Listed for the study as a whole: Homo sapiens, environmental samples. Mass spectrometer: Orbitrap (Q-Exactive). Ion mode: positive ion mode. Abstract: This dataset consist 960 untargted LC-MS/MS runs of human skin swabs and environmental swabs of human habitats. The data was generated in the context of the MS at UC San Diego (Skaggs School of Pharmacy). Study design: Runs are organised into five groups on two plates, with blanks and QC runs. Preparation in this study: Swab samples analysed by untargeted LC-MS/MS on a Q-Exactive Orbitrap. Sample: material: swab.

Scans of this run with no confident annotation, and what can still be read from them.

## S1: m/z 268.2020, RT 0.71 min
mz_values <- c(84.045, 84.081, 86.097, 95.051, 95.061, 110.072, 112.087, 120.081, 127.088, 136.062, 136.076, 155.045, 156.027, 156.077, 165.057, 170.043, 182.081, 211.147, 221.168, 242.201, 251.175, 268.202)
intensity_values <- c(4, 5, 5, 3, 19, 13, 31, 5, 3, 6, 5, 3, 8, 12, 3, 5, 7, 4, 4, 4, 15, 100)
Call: Mass differences fit NH3 to 251.175. Candidate ion formulas, none certain: C14H26N3O2+ (60% of fragment height). Top candidate: [M+H]+ of C14H25N3O2. Under C14H26N3O2+: main product ions: 251.175 C14H23N2O2+, 156.077 C6H10N3O2+, 136.076 C8H10NO+, 120.081 C8H10N+, 112.087 C5H10N3+, 110.072 C5H8N3+, 95.061 C5H7N2+, 86.097 C5H12N+, 84.081 C5H10N+, 84.045 C4H6NO+. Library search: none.

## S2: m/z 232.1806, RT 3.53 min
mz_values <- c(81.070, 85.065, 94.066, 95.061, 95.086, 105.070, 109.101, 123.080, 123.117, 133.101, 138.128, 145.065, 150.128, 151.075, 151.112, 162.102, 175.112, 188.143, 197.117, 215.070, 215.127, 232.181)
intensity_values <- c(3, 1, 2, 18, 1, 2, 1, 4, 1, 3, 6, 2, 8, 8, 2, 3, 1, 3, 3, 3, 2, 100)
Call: Tentative composition C14H22N3+. This spectrum alone may not be enough to confirm it.
Peaks: 232.181 = C14H22N3+ precursor; 188.143 = C13H18N+ (loss of CH4N2); 162.102 = C9H12N3+ (loss of C5H10); 150.128 = C10H16N+ (loss of C4H6N2); 138.128 = C9H16N+ (loss of C5H6N2); 133.101 = C10H13+ (loss of C4H9N3); 123.117 = C9H15+; 109.101 = C8H13+; 105.070 = C8H9+; 95.086 = C7H11+; 95.061 = C5H7N2+; 94.066 = C6H8N+; 81.070 = C6H9+

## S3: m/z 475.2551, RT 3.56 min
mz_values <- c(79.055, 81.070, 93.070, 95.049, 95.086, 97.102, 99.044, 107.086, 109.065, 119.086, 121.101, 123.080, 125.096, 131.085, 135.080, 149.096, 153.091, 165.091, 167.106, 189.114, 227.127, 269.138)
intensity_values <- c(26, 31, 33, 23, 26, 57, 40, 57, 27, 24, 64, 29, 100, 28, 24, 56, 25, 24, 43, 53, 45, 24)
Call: Small ions: 131.085 C10H11+, 121.101 C9H13+, 119.086 C9H11+, 109.065 C7H9O+, 107.086 C8H11+, 99.044 C5H7O2+, 97.102 C7H13+, 95.086 C7H11+, 95.049 C6H7O+, 93.070 C7H9+, 81.070 C6H9+, 79.055 C6H7+. Candidate ion formulas, none certain: C23H39O10+ (94% of fragment height). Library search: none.

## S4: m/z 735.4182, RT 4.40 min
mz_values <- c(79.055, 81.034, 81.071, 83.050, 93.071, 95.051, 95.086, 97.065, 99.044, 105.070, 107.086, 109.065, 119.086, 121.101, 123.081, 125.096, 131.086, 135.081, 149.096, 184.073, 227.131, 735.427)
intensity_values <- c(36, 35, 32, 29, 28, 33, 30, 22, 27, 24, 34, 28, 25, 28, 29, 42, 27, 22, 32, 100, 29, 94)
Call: Small ions: 149.096 C10H13O+, 135.081 C9H11O+, 131.086 C10H11+, 121.101 C9H13+, 119.086 C9H11+, 109.065 C7H9O+, 107.086 C8H11+, 105.070 C8H9+, 99.044 C5H7O2+, 97.065 C6H9O+, 95.086 C7H11+, 93.071 C7H9+, 81.034 C5H5O+, 79.055 C6H7+. Formula: undetermined. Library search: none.

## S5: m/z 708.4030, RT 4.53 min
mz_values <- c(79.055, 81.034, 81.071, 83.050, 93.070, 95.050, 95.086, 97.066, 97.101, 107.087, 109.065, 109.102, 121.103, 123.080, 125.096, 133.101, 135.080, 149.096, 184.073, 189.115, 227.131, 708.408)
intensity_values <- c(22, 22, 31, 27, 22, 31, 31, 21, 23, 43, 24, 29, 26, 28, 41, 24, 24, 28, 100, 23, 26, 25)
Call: Small ions: 133.101 C10H13+, 109.102 C8H13+, 109.065 C7H9O+, 97.101 C7H13+, 95.086 C7H11+, 95.050 C6H7O+, 93.070 C7H9+, 83.050 C5H7O+, 81.071 C6H9+, 81.034 C5H5O+, 79.055 C6H7+. Formula: undetermined. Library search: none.

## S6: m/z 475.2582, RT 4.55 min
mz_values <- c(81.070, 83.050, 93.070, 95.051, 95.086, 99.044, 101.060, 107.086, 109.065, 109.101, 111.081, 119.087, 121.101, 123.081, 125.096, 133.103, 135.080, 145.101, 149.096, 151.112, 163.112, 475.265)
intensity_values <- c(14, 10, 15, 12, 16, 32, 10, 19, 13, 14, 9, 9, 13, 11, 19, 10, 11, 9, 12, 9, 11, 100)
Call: Small ions: 145.101 C11H13+, 121.101 C9H13+, 111.081 C7H11O+, 109.101 C8H13+, 109.065 C7H9O+, 107.086 C8H11+, 101.060 C5H9O2+, 99.044 C5H7O2+, 95.086 C7H11+, 93.070 C7H9+, 83.050 C5H7O+, 81.070 C6H9+. Formula: undetermined. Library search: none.

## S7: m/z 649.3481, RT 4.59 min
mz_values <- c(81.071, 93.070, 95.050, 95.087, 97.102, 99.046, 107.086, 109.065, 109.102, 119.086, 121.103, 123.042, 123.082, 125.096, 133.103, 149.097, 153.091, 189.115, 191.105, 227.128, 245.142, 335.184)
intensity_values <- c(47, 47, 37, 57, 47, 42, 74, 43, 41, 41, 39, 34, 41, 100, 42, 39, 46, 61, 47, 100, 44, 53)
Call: Small ions: 149.097 C10H13O+, 119.086 C9H11+, 109.102 C8H13+, 109.065 C7H9O+, 107.086 C8H11+, 97.102 C7H13+, 95.050 C6H7O+, 93.070 C7H9+. Formula: undetermined. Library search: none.

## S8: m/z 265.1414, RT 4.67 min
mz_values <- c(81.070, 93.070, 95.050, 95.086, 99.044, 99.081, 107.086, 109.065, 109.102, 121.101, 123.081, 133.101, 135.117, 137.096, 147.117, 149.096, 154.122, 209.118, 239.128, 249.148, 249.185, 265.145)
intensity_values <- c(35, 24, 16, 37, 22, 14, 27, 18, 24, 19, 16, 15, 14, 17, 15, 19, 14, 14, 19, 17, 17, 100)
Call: Small ions: 147.117 C11H15+, 135.117 C10H15+, 133.101 C10H13+, 121.101 C9H13+, 109.102 C8H13+, 109.065 C7H9O+, 107.086 C8H11+, 99.081 C6H11O+, 99.044 C5H7O2+, 95.086 C7H11+, 95.050 C6H7O+, 93.070 C7H9+, 81.070 C6H9+. Formula: undetermined. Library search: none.

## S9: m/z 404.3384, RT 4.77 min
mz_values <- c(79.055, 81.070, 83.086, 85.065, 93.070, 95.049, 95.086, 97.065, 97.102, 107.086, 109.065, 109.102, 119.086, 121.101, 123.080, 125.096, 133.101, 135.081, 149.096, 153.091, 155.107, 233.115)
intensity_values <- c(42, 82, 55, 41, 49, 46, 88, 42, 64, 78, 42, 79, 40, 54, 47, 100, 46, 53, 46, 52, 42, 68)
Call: Small ions: 135.081 C9H11O+, 133.101 C10H13+, 121.101 C9H13+, 119.086 C9H11+, 109.102 C8H13+, 109.065 C7H9O+, 107.086 C8H11+, 97.102 C7H13+, 97.065 C6H9O+, 95.086 C7H11+, 95.049 C6H7O+, 93.070 C7H9+, 85.065 C5H9O+, 83.086 C6H11+, 81.070 C6H9+, 79.055 C6H7+. Candidate ion formulas, none certain: C22H46NO5+ (95% of fragment height). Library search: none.

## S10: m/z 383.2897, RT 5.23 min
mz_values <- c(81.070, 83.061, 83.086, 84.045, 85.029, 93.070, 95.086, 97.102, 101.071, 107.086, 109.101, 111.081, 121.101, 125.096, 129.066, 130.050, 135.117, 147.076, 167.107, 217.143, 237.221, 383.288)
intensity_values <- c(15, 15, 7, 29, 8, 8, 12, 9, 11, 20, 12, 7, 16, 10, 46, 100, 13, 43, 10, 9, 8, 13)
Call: A weak lead: FA 16:1 amide of glutamine, C21H38N2O4, [M+H]+.
Peaks: 383.288 = C21H39N2O4+ precursor; 237.221 = C16H29O+; 217.143 = C11H21O4+; 167.107 = C10H15O2+; 147.076 = C5H11N2O3+; 135.117 = C10H15+; 130.050 = C5H8NO3+; 129.066 = C5H9N2O2+; 121.101 = C9H13+; 111.081 = C7H11O+; 109.101 = C8H13+; 107.086 = C8H11+; 101.071 = C4H9N2O+; 97.102 = C7H13+; 95.086 = C7H11+; 93.070 = C7H9+; 85.029 = C4H5O2+; 84.045 = C4H6NO+; 83.086 = C6H11+; 83.061 = C4H7N2+; 81.070 = C6H9+

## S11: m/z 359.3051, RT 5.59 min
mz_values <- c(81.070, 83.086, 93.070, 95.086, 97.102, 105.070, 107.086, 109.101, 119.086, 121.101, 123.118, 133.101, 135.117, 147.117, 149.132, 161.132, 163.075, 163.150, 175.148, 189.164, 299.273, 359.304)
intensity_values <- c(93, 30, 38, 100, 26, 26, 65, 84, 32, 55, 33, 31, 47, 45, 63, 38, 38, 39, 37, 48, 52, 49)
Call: Small ions: 161.132 C12H17+, 149.132 C11H17+, 147.117 C11H15+, 135.117 C10H15+, 133.101 C10H13+, 121.101 C9H13+, 119.086 C9H11+, 109.101 C8H13+, 107.086 C8H11+, 105.070 C8H9+, 97.102 C7H13+, 95.086 C7H11+, 93.070 C7H9+, 83.086 C6H11+, 81.070 C6H9+. Candidate ion formulas, none certain: C23H39N2O+ (87% of fragment height). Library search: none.

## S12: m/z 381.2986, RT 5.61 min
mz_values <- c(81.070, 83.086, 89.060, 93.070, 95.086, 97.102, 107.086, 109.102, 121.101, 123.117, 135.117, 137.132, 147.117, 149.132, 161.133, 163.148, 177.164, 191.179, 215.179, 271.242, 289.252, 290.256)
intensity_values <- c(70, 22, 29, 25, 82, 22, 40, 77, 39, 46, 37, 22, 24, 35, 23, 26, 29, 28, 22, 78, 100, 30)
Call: Small ions: 163.148 C12H19+, 161.133 C12H17+, 149.132 C11H17+, 147.117 C11H15+, 137.132 C10H17+, 135.117 C10H15+, 123.117 C9H15+, 121.101 C9H13+, 109.102 C8H13+, 107.086 C8H11+, 97.102 C7H13+, 95.086 C7H11+, 93.070 C7H9+, 89.060 C4H9O2+, 83.086 C6H11+, 81.070 C6H9+. Often a marker: 89.060 (polyethylene glycol unit); isomers are possible. Formula: undetermined. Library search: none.

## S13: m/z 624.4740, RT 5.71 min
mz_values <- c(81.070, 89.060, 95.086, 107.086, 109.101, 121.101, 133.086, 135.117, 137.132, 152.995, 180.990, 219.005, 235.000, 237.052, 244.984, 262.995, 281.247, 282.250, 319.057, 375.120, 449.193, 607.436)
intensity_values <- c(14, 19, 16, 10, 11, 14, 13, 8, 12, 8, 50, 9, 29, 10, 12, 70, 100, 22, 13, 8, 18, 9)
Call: Small ions: 137.132 C10H17+, 135.117 C10H15+, 121.101 C9H13+, 109.101 C8H13+, 107.086 C8H11+, 95.086 C7H11+, 89.060 C4H9O2+, 81.070 C6H9+. Often a marker: 89.060 (polyethylene glycol unit); isomers are possible. Formula: undetermined. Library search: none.
